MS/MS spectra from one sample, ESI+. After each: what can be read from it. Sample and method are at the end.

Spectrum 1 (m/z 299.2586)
+++ [over 33%] | 81.0709 [C6H9+]; 83.0864 [C6H11+]; 91.0553 [C7H7+]; 93.0701 [C7H9+]; 95.0859 [C7H11+]; 97.1017 [C7H13+]; 105.0704 [C8H9+ loss of C10H26O3]; 107.0857 [C8H11+ loss of C10H24O3]; 109.1014 [C8H13+ loss of C10H22O3]; 119.0858 [C9H11+ loss of C9H24O3]; 121.1011 [C9H13+ loss of C9H22O3]; 123.1167 [C9H15+ loss of C9H20O3]; 133.1014 [C10H13+ loss of C8H22O3]; 135.1171 [C10H15+ loss of C8H20O3]; 147.1172 [C11H15+ loss of C7H20O3]; 149.1335 [C11H17+ loss of C7H18O3]; 161.1336 [C12H17+ loss of C6H18O3]; 175.1487; 245.2254
++ [8 to 33%] | 69.0714; 79.0549 [C6H7+]; 97.0653 [C6H9O+]; 111.0819; 123.0809 [C8H11O+ loss of C10H24O2]; 137.0962 [C9H13O+ loss of C9H22O2]; 151.1132 [C10H15O+ loss of C8H20O2]; 163.1489 [C12H19+ loss of C6H16O3]; 189.1638
A weak lead: FA 18:1;O, C18H34O3, [M+H]+. RT 6.8 min.

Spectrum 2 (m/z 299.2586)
+++ [over 33%] | 69.0713; 81.0704 [C6H9+]; 83.0866 [C6H11+]; 93.0707 [C7H9+]; 95.0862 [C7H11+]; 97.1017 [C7H13+]; 105.0704 [C8H9+ loss of C10H26O3]; 107.0858 [C8H11+ loss of C10H24O3]; 109.1016 [C8H13+ loss of C10H22O3]; 119.0858 [C9H11+ loss of C9H24O3]; 121.1027; 123.1167 [C9H15+ loss of C9H20O3]; 133.1022 [C10H13+ loss of C8H22O3]; 135.1174 [C10H15+ loss of C8H20O3]; 147.1178 [C11H15+ loss of C7H20O3]; 161.1328 [C12H17+ loss of C6H18O3]
++ [8 to 33%] | 67.0549 [C5H7+]; 79.0541 [C6H7+]; 91.0553 [C7H7+]; 97.0649 [C6H9O+]; 99.0816 [C6H11O+]; 137.0955; 137.1335 [C10H17+ loss of C8H18O3]; 149.1321 [C11H17+ loss of C7H18O3]; 151.1506; 163.1492 [C12H19+ loss of C6H16O3]; 175.1488; 245.2277 [C18H29+ loss of 3 H2O]
A weak lead: FA 18:1;O, C18H34O3, [M+H]+. RT 5.7 min.

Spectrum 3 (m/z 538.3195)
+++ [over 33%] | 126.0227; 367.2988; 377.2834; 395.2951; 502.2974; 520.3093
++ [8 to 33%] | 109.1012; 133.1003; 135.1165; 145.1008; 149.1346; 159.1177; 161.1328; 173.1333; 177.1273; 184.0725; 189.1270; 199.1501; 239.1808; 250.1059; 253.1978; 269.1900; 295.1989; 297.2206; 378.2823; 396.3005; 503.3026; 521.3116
Neutral losses: H2O to 520.3093. Low-mass fragments fit 173.1333 C13H17+, 161.1328 C12H17+, 159.1177 C12H15+, 109.1012 C8H13+. No formula scored well. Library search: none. RT 5.2 min.

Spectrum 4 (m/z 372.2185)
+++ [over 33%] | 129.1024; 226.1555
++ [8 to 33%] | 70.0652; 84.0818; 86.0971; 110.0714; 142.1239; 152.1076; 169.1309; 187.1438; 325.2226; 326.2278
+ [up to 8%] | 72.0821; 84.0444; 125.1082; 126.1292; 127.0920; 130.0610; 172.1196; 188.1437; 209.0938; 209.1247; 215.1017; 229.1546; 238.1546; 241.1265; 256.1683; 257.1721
Low-mass fragments fit 152.1076 C9H14NO+, 125.1082 C7H13N2+, 110.0714 C5H8N3+, 86.0971 C5H12N+, 84.0818 C5H10N+, 84.0444 C4H6NO+, 70.0652 C4H8N+. No formula scored well. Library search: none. RT 2.7 min.

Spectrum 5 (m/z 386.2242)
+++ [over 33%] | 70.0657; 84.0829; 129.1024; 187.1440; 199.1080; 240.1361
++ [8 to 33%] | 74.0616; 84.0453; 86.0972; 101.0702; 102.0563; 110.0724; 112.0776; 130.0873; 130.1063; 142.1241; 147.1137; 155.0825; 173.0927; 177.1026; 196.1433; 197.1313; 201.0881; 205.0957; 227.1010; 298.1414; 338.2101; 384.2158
Low-mass fragments fit 173.0927 C7H13N2O3+, 155.0825 C7H11N2O2+, 147.1137 C6H15N2O2+, 130.0873 C6H12NO2+, 129.1024 C6H13N2O+, 86.0972 C5H12N+, 84.0453 C4H6NO+, 70.0657 C4H8N+. No formula scored well. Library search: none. RT 2.7 min.

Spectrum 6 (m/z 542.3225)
+++ [over 33%] | 184.0741
++ [8 to 33%] | 104.1074 [C5H14NO+]; 483.2488 [C23H41NaO7P+ loss of C3H9N]; 484.2523
+ [up to 8%] | 86.0972 [C5H12N+]; 124.9995; 146.9818 [C2H5NaO4P+]; 185.0763; 526.3298
Best ion formula, uncertain: C26H50NNaO7P+. RT 6.4 min.

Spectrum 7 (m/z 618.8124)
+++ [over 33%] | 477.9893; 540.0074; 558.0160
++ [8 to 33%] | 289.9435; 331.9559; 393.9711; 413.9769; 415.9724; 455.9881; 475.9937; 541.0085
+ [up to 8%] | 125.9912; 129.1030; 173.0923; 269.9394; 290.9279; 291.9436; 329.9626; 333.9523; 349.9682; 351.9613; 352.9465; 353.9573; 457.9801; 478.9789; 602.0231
Likely inorganic or metal-containing ion. RT 2.8 min.

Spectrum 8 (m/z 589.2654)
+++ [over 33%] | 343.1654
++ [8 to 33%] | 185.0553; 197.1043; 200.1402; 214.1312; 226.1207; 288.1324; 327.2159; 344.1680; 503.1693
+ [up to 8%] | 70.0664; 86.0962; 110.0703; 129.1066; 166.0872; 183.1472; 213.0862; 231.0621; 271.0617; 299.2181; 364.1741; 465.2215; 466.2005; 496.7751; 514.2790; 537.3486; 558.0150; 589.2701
Low-mass fragments fit 166.0872 C9H12NO2+, 86.0962 C5H12N+. No formula scored well. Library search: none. RT 3.9 min.

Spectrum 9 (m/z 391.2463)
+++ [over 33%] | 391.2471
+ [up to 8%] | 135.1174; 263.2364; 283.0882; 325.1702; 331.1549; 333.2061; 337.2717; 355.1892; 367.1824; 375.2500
Best ion formula, uncertain: C21H36NaO5+. RT 6.4 min.

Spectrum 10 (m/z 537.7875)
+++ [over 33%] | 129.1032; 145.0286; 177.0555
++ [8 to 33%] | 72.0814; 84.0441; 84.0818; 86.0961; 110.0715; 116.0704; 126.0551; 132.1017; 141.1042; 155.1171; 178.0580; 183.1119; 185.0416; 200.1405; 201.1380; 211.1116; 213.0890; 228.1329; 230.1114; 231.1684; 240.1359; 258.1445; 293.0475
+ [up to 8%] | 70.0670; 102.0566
Low-mass fragments fit 129.1032 C6H13N2O+, 126.0551 C6H8NO2+, 116.0704 C5H10NO2+, 110.0715 C5H8N3+, 86.0961 C5H12N+, 84.0441 C4H6NO+, 72.0814 C4H10N+. No formula scored well. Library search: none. RT 3.2 min.

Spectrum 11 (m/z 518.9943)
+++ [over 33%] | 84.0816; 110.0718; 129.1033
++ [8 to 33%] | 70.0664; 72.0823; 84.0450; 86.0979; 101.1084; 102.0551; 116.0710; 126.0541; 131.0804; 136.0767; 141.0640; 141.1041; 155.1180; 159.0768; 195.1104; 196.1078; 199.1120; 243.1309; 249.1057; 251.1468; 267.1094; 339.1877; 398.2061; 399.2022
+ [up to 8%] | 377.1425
Low-mass fragments fit 159.0768 C6H11N2O3+, 136.0767 C8H10NO+, 129.1033 C6H13N2O+, 116.0710 C5H10NO2+, 110.0718 C5H8N3+, 102.0551 C4H8NO2+, 101.1084 C5H13N2+, 84.0816 C5H10N+, 84.0450 C4H6NO+. No formula scored well. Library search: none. RT 3.0 min.

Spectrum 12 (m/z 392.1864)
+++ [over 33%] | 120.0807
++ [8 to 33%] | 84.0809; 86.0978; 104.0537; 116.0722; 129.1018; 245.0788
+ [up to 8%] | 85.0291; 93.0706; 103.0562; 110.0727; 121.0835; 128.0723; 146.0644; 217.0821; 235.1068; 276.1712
Low-mass fragments fit 120.0807 C8H10N+, 85.0291 C4H5O2+, 84.0809 C5H10N+. No formula scored well. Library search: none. RT 3.1 min.

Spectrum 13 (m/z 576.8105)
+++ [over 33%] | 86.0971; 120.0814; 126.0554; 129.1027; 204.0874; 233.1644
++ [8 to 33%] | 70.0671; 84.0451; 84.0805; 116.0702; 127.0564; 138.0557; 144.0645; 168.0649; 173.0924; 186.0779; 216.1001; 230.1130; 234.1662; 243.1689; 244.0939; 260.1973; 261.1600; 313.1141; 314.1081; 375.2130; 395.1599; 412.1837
Low-mass fragments fit 173.0924 C7H13N2O3+, 138.0557 C7H8NO2+, 129.1027 C6H13N2O+, 126.0554 C6H8NO2+, 120.0814 C8H10N+, 86.0971 C5H12N+, 84.0805 C5H10N+, 84.0451 C4H6NO+. No formula scored well. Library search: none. RT 3.3 min.

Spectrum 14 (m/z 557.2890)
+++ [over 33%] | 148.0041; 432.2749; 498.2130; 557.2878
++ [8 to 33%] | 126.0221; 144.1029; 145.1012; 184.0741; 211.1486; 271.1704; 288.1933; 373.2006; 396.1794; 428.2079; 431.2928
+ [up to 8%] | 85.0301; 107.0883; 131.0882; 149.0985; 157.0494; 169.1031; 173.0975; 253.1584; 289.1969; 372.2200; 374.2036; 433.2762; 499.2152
Low-mass fragments fit 145.1012 C11H13+, 144.1029 C7H14NO2+. No formula scored well. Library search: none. RT 4.5 min.

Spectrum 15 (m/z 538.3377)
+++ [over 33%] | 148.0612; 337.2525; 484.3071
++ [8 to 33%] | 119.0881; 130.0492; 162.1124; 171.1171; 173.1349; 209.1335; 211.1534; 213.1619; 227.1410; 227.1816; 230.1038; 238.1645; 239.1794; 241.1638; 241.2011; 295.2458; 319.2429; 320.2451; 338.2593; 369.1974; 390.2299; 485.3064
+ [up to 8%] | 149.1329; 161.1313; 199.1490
Composition C29H48NO8+; not identified further. A better scan would help confirm this. RT 4.8 min.

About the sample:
Source: Acinonyx jubatus
Mass spectrometer: maXis
Treatment: original diet (Special Beef)
Health: healthy
Method: C18 positive ESI maXis
Material: feces
Project: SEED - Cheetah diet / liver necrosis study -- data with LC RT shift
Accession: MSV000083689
